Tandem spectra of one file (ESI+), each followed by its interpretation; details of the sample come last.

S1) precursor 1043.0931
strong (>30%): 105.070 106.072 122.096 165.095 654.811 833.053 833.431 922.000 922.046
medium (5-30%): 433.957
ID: By mass alone: 122.096 C8H12N+, 105.070 C8H9+. No confident formula. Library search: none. RT = 1.0 min

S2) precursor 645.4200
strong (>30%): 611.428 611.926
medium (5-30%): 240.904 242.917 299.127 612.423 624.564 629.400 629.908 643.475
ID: Neutral losses: H2S to 611.428. No confident formula. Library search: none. RT = 9.2 min

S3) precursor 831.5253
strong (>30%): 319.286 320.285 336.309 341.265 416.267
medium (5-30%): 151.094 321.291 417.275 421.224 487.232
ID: Possibly a dimer of the ion at 416.267. No confident formula. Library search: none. RT = 6.3 min

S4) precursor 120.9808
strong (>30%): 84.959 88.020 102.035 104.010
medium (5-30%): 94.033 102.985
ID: Neutral losses: 2 H2O to 84.959. No confident formula. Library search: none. RT = 5.1 min

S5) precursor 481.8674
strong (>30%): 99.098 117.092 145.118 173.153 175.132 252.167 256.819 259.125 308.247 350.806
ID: By mass alone: 117.092 C6H13O2+. No confident formula. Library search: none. RT = 8.3 min

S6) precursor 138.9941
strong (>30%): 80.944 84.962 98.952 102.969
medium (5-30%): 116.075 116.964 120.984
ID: Reads as inorganic or metal-containing ion. RT = 2.2 min

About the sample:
Organism: Homo sapiens
Instrument: maXis
Clinical group: healthy
Method: C18 positive ESI, maXis Q-TOF
Time: week 9
Treatment: personal products resumed
Material: skin swab, Armpit
Title: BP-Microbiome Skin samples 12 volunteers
